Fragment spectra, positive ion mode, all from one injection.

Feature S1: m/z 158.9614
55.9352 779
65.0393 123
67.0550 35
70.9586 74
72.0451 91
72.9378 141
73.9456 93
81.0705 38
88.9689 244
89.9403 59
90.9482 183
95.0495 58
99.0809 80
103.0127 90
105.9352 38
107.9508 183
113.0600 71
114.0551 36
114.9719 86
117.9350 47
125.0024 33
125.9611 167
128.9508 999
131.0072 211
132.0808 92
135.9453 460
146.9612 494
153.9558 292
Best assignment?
Reads as inorganic or metal-containing ion. It comes off at 0.7 min.

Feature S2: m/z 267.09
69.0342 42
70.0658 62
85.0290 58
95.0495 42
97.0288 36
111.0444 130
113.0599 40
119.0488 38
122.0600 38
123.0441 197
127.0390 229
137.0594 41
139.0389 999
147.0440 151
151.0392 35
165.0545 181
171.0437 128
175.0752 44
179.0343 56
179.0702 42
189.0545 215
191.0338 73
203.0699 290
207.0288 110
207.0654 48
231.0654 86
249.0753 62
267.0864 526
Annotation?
Reads as calcium adduct ion (CaC12H19O4+). It comes off at 0.9 min.

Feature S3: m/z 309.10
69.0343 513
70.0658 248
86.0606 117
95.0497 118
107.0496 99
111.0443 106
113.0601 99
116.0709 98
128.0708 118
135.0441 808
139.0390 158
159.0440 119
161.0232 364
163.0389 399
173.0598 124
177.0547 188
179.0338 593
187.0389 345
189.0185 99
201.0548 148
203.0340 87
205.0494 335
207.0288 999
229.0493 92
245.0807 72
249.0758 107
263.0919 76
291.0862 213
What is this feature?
Reads as metal adduct ion. It comes off at 1.2 min.

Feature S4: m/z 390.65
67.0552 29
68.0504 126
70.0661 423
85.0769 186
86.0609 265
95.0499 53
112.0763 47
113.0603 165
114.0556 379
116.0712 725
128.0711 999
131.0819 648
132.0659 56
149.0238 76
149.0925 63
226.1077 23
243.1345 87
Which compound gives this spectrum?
Low-mass fragments fit 149.0925 C5H13N2O3+, 132.0659 C5H10NO3+, 131.0819 C5H11N2O2+, 128.0711 C6H10NO2+, 116.0712 C5H10NO2+, 114.0556 C5H8NO2+, 113.0603 C6H9O2+, 95.0499 C6H7O+. It comes off at 1.3 min.

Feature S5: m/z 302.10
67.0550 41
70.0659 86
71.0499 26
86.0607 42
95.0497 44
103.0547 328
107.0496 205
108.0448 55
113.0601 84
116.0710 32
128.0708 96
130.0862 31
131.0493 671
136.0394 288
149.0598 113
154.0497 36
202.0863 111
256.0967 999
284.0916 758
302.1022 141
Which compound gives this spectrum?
Low-mass fragments fit 136.0394 C7H6NO2+, 131.0493 C9H7O+, 128.0708 C6H10NO2+, 113.0601 C6H9O2+, 108.0448 C6H6NO+, 107.0496 C7H7O+, 103.0547 C8H7+. It comes off at 1.4 min.

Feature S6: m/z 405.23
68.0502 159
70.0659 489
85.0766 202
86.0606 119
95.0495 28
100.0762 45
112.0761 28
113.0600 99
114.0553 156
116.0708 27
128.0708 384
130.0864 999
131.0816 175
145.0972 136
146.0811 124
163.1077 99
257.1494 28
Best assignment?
Low-mass fragments fit 131.0816 C5H11N2O2+, 130.0864 C6H12NO2+, 128.0708 C6H10NO2+, 114.0553 C5H8NO2+, 113.0600 C6H9O2+, 86.0606 C4H8NO+, 85.0766 C4H9N2+, 70.0659 C4H8N+. It comes off at 1.4 min.

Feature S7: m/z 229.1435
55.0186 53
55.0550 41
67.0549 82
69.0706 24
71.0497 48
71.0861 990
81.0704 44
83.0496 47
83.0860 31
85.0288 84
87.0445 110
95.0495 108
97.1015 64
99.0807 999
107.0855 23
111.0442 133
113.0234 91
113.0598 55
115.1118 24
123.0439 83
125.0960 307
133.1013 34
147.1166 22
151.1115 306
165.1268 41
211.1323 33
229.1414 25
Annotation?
Low-mass fragments fit 113.0598 C6H9O2+, 113.0234 C5H5O3+, 111.0442 C6H7O2+, 99.0807 C6H11O+, 97.1015 C7H13+, 95.0495 C6H7O+, 87.0445 C4H7O2+, 85.0288 C4H5O2+, 71.0861 C5H11+, 67.0549 C5H7+. It comes off at 2.0 min.

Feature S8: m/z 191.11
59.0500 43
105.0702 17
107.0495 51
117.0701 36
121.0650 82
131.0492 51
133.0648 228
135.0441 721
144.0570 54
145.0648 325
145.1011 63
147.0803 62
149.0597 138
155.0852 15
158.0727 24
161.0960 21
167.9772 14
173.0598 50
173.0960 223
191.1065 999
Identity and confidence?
Not annotated. It comes off at 2.0 min.

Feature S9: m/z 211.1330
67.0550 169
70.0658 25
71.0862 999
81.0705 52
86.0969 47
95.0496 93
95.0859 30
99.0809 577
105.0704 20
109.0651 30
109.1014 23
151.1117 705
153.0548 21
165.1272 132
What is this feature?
Low-mass fragments fit 99.0809 C6H11O+, 95.0496 C6H7O+, 81.0705 C6H9+, 71.0862 C5H11+. It comes off at 2.2 min.

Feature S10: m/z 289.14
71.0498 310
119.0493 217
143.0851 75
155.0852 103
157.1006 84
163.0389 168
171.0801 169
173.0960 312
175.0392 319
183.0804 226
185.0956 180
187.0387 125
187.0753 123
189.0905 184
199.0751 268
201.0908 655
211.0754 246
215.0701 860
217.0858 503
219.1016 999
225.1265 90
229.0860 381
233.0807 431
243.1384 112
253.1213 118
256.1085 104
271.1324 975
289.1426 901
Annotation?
Low-mass fragments fit 119.0493 C8H7O+, 71.0498 C4H7O+. It comes off at 2.6 min.

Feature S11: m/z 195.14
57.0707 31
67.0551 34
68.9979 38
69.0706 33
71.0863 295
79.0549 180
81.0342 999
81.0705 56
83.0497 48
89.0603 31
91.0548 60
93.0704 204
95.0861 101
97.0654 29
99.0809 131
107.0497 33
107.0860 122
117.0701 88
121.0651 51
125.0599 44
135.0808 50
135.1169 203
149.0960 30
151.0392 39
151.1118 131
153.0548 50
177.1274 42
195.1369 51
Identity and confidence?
Low-mass fragments fit 151.1118 C10H15O+, 135.1169 C10H15+, 135.0808 C9H11O+, 121.0651 C8H9O+, 107.0860 C8H11+, 99.0809 C6H11O+, 95.0861 C7H11+, 93.0704 C7H9+, 91.0548 C7H7+, 81.0705 C6H9+, 81.0342 C5H5O+, 79.0549 C6H7+. It comes off at 2.7 min.

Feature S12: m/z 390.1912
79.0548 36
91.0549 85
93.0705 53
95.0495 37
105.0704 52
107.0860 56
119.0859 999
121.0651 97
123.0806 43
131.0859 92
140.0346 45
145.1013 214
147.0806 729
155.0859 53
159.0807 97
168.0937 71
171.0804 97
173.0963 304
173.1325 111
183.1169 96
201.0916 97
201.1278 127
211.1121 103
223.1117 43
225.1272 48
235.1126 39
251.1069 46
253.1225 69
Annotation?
Low-mass fragments fit 173.0963 C12H13O+, 159.0807 C11H11O+, 155.0859 C12H11+, 147.0806 C10H11O+, 145.1013 C11H13+, 131.0859 C10H11+, 121.0651 C8H9O+, 119.0859 C9H11+, 107.0860 C8H11+, 105.0704 C8H9+, 93.0705 C7H9+, 91.0549 C7H7+. It comes off at 2.8 min.

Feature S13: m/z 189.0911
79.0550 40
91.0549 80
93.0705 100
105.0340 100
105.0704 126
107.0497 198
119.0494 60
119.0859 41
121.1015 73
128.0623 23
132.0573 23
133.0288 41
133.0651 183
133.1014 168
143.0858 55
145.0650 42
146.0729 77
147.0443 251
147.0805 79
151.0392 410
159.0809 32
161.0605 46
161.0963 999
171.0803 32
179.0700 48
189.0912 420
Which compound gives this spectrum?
Low-mass fragments fit 161.0963 C11H13O+, 143.0858 C11H11+, 133.1014 C10H13+, 107.0497 C7H7O+, 105.0704 C8H9+, 93.0705 C7H9+, 91.0549 C7H7+. It comes off at 2.9 min.

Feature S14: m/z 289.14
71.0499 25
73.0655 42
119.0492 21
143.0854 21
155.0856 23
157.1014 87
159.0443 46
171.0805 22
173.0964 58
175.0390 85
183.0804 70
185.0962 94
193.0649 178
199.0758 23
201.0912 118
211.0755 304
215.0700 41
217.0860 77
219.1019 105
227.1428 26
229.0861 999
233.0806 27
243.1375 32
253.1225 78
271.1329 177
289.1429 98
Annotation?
Unknown. It comes off at 3.0 min.

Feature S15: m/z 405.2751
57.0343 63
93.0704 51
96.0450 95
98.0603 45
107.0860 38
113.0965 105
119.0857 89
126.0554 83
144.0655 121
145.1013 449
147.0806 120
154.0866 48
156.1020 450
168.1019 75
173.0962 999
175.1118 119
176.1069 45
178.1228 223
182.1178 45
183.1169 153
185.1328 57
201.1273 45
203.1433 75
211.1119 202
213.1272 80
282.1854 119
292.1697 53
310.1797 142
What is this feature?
Low-mass fragments fit 173.0962 C12H13O+, 156.1020 C8H14NO2+, 147.0806 C10H11O+, 145.1013 C11H13+, 126.0554 C6H8NO2+, 119.0857 C9H11+, 113.0965 C7H13O+, 96.0450 C5H6NO+, 93.0704 C7H9+. It comes off at 3.1 min.

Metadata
Species: Penicillium sp.
Acquired on: Q-Exactive Plus
Preparation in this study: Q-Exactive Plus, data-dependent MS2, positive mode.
Method: Q-Exactive Plus, ddMS2, positive mode
Medium: potato dextrose broth, SPE-depleted
Data set: Penicillium sp SPE DepletedMedia
Keywords: Penicillium
